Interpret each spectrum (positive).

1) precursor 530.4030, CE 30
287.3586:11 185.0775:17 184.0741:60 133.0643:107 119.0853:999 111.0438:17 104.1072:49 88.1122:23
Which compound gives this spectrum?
Small ions: 133.0643 C9H9O+, 119.0853 C9H11+. The spectrum may be mixed. tR 215 s.

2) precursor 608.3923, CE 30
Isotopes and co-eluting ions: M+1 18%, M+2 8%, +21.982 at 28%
608.3936:65[precursor] 526.1289:13 467.3422:42 341.2291:16 192.7901:13 184.0732:999[C5H15NO4P+] 125.0000:12 123.0826:13 102.0910:27 86.0965:23
What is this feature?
Tentatively the lipid PC 22:1;O (C30H58NO9P, [M+H]+). (p = 0.76). tR 219 s.

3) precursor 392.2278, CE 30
262.0431:298 167.2110:331 150.0262:572 149.0233:999[C8H5O3+] 124.8794:300 113.0596:459[C6H9O2+] 99.0437:435[C5H7O2+] 97.0649:460[C6H9O+] 88.1119:718
What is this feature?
Tentative composition C18H34NO8+. (p = 0.69) The spectrum may be mixed. tR 216 s.

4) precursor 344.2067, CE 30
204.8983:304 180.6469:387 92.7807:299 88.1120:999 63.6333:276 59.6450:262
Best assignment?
Tentative composition C17H30NO6+. Another ion of the same compound would help confirm this. Some main peaks are unassigned, so the spectrum may be mixed. The spectrum may be mixed. tR 217 s.

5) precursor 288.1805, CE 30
227.2016:150 164.8463:101 131.1536:88 106.0861:999[C4H12NO2+] 103.8687:113 88.0757:622[C4H10NO+] 71.0796:102
Which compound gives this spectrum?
Tentative composition C14H26NO5+. Another ion of the same compound would help confirm this. (p = 0.58) The spectrum may be mixed. tR 217 s.

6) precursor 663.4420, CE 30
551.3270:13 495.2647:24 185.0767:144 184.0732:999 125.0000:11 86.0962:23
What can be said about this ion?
Tentatively the lipid PS O-28:2 (C34H64NO9P, [M+H]+). What was isolated is the M+1 isotope of that ion. (p = 0.69). tR 219 s.

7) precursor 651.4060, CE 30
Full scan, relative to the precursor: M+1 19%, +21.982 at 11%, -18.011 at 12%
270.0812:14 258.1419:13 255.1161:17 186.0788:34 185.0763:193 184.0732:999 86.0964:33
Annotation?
Composition C32H61NO10P+; not identified further. Likely class: Glycerophospholipids. What was isolated is the M+1 isotope of that ion. (p = 0.97). tR 217 s.

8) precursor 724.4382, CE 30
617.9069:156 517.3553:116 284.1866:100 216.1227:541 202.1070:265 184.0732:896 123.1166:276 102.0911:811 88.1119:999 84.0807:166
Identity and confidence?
Small ions: 123.1166 C9H15+, 102.0911 C5H12NO+, 88.1119 C5H14N+, 84.0807 C5H10N+. Commonly read as 84.0807 (lysine or pipecolate immonium), though other structures fit. Formula candidates: C37H62N3O11+, score 0.15. The spectrum may be mixed. tR 218 s.

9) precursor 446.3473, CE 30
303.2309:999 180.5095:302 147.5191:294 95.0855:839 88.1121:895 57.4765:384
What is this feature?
Tentative composition C24H48NO6+. Another ion of the same compound would help confirm this. Some main peaks are unassigned, so the spectrum may be mixed. The spectrum may be mixed. tR 218 s.

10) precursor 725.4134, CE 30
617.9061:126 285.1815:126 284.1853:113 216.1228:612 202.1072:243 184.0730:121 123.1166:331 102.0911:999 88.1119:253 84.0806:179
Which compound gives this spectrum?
Small ions: 123.1166 C9H15+, 102.0911 C5H12NO+, 88.1119 C5H14N+, 84.0806 C5H10N+. Commonly read as 84.0806 (lysine or pipecolate immonium), though other structures fit. Formula candidates: C42H58N2NaO7+, score 0.09. The spectrum may be mixed. tR 220 s.

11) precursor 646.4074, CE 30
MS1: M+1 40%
646.4070:41[precursor] 184.0733:999[C5H15NO4P+] 124.9995:11 86.0962:28
Best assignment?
Tentative composition C33H61NO9P+. tR 217 s.

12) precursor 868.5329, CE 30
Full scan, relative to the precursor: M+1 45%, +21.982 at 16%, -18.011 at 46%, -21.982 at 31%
868.5304:50[precursor] 850.5135:12 822.4939:16 246.1329:11 216.1224:10 185.0772:20 184.0732:999[C5H15NO4P+] 125.0004:21 123.1169:14
What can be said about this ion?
Tentative composition C46H79NO12P+. (p = 0.69). tR 220 s.

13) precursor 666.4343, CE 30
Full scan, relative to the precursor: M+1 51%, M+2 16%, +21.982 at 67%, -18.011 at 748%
666.4346:30[precursor] 576.3683:22 233.1756:18 217.2490:13 185.0769:32 184.0731:999[C5H15NO4P+] 184.0520:33 160.0638:14 86.0963:25 84.0756:13
Which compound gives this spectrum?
Tentatively the lipid PC 25:1;O2 (C33H64NO10P, [M+H]+). (p = 0.82). tR 215 s.

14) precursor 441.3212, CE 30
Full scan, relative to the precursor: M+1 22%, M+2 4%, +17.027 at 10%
381.3006:668 265.2512:368[C18H33O+] 159.0648:753[C7H11O4+] 121.1012:198[C9H13+] 109.1012:241[C8H13+] 97.1010:372[C7H13+] 95.0855:410[C7H11+] 85.0281:999[C4H5O2+] 83.0855:275[C6H11+] 81.0701:257[C6H9+]
Annotation?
Tentative composition C25H45O6+. tR 220 s.

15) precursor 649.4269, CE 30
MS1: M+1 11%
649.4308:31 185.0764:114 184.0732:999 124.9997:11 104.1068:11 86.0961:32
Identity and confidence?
Tentative composition C33H63NO9P+. tR 217 s.

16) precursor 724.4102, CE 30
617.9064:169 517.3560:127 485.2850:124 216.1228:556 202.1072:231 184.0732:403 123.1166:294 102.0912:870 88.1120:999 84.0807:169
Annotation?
Small ions: 123.1166 C9H15+, 102.0912 C5H12NO+, 88.1120 C5H14N+, 84.0807 C5H10N+. Commonly read as 84.0807 (lysine or pipecolate immonium), though other structures fit. The spectrum may be mixed. tR 220 s.

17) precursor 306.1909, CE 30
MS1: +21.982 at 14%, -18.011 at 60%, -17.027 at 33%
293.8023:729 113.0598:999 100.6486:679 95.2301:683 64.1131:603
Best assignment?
Composition C14H28NO6+; not identified further. A better scan would help confirm this. Some main peaks are unassigned, so the spectrum may be mixed. tR 218 s.

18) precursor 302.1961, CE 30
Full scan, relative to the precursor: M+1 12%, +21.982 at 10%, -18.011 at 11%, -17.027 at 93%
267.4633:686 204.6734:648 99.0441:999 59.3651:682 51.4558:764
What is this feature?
Composition C15H28NO5+; not identified further. A better scan would help confirm this. Some main peaks are unassigned, so the spectrum may be mixed. tR 216 s.

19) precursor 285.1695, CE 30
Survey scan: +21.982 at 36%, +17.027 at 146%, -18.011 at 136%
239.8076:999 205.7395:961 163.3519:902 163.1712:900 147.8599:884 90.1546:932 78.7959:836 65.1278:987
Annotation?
Tentative composition C15H25O5+. Another ion of the same compound would help confirm this. Some main peaks are unassigned, so the spectrum may be mixed. tR 218 s.

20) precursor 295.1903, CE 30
276.0982:495 123.0806:999[C8H11O+] 62.0540:478 62.0005:538 59.9913:562
Identity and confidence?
Tentative composition C17H27O4+. (p = 0.64) The spectrum may be mixed. tR 220 s.

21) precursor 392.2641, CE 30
169.0868:283 149.0235:999[C8H5O3+] 113.0597:509[C6H9O2+] 99.0441:499[C5H7O2+] 97.0648:620[C6H9O+] 88.1120:560[C5H14N+] 61.9952:314 57.9846:337 57.0699:311[C4H9+] 55.9992:288
Annotation?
Tentative composition C19H38NO7+. Another ion of the same compound would help confirm this. (p = 0.80) The spectrum may be mixed. tR 218 s.

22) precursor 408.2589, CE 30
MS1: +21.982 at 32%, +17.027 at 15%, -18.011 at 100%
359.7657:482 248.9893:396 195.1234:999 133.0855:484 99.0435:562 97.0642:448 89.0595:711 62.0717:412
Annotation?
Tentative composition C19H38NO8+. Another ion of the same compound would help confirm this. tR 215 s.

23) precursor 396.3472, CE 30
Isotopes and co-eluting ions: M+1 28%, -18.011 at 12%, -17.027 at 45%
251.2370:929[C17H31O+] 151.1106:810[C10H15O+] 109.1015:999[C8H13+] 95.0861:842[C7H11+] 59.0039:805 56.0641:774
Which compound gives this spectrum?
Tentative composition C24H46NO3+. (p = 0.75). tR 220 s.

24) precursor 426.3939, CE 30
180.0049:602 168.9113:523 149.1330:575[C11H17+] 123.1170:608[C9H15+] 100.9287:566 88.1118:999[C5H14N+]
Which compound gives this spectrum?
Tentative composition C26H52NO3+. (p = 0.77) The spectrum may be mixed. tR 217 s.

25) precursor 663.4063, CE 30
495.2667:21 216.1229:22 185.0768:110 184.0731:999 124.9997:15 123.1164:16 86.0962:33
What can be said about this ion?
Likely the lipid PS 27:2 (C33H60NO10P, [M+H]+). What was isolated is the M+1 isotope of that ion. (p = 0.83) The spectrum may be mixed. tR 217 s.

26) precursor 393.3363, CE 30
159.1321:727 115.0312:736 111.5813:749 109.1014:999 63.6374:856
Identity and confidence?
Tentative composition C25H45O3+. A better scan would help confirm this. Some main peaks are unassigned, so the spectrum may be mixed. The spectrum may be mixed. tR 219 s.

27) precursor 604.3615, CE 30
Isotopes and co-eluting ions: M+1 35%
463.3437:999 451.3425:490 339.2897:190[C21H39O3+] 184.0719:187[C9H12O4+•] 137.0600:429[C8H9O2+] 95.0856:192[C7H11+] 88.1120:174[C5H14N+] 81.0705:115[C6H9+] 74.0965:712[C4H12N+] 67.0546:121[C5H7+]
Best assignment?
Tentative composition C30H55NO9P+. This spectrum alone may not be enough to confirm it. (p = 0.73). tR 215 s.

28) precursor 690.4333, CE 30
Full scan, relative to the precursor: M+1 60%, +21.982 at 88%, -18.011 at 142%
690.4313:42[precursor] 185.0764:24 184.0732:999[C5H15NO4P+] 125.0001:20 104.1064:17 86.0963:30
Identity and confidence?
Tentatively the lipid PS 29:2 (C35H64NO10P, [M+H]+). (p = 0.56). tR 218 s.

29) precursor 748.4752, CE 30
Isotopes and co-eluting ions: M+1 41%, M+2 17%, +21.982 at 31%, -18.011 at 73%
748.4717:20[precursor] 185.0773:30 184.0732:999[C5H15NO4P+] 123.1168:16 122.0827:12 89.0599:13 86.0964:34
What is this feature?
Tentatively the lipid PC 30:3;O3 (C38H70NO11P, [M+H]+). (p = 0.60). tR 219 s.

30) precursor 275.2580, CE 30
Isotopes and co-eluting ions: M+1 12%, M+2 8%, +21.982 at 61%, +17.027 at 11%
89.0595:999 57.0698:857[C4H9+]
Annotation?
Likely 2-(2-dodecoxyethoxy)ethanol, CCCCCCCCCCCCOCCOCCO or a close isomer (C16H34O3, [M+H]+). Likely class: Organooxygen compounds. A better scan would help confirm this. (p = 0.73). tR 216 s.
Possible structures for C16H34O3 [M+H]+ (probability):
  2-(2-dodecoxyethoxy)ethanol, CCCCCCCCCCCCOCCOCCO (0.73)
  other (0.27)

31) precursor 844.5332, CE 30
844.5413:247[precursor] 312.7145:123 298.2019:135 285.1810:111 216.1230:226[C10H18NO4+] 202.1072:212[C9H16NO4+] 184.0732:999[C5H15NO4P+] 166.1586:151[C11H20N+] 140.1435:116[C9H18N+] 123.1167:195[C9H15+]
Identity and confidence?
Tentative composition C44H79NO12P+. (p = 0.56) The spectrum may be mixed. tR 220 s.

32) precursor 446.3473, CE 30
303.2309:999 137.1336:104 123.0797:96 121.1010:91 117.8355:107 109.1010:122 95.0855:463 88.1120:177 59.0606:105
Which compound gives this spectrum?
Tentative composition C24H48NO6+. Another ion of the same compound would help confirm this. Some main peaks are unassigned, so the spectrum may be mixed. The spectrum may be mixed. tR 218 s.

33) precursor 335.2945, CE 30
161.1752:338 137.1325:999[C10H17+] 135.1174:385[C10H15+] 123.0809:562[C8H11O+] 110.9906:408 97.0644:488[C6H9O+] 95.0856:547[C7H11+] 81.0698:424[C6H9+] 79.1091:355 70.0911:376
Annotation?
Tentative composition C22H39O2+. (p = 0.82) The spectrum may be mixed. tR 215 s.

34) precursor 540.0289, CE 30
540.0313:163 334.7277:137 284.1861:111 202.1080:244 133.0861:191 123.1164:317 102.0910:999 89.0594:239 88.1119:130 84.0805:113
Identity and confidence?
Small ions: 133.0861 C6H13O3+, 123.1164 C9H15+, 102.0910 C5H12NO+, 89.0594 C4H9O2+, 88.1119 C5H14N+, 84.0805 C5H10N+. Commonly read as 133.0861 (polyethylene glycol unit), 89.0594 (polyethylene glycol unit), though other structures fit. The spectrum may be mixed. tR 214 s.

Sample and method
Sample origin: Caenorhabditis elegans
Acquired on: Thermo Orbitrap ID-X Tribrid
Run details: material: whole worms (day 1 adults); genotype: osm-8(dr170) mutant; medium: NGM plates with OP50, 51 mM NaCl; time: day 1 adult; method: positive mode lipidomics, C18; chromatography: Reversed phase; Thermo Accucore Vanquish C18+ UHPLC (100 x 2.1mm, 1.5um)
Project: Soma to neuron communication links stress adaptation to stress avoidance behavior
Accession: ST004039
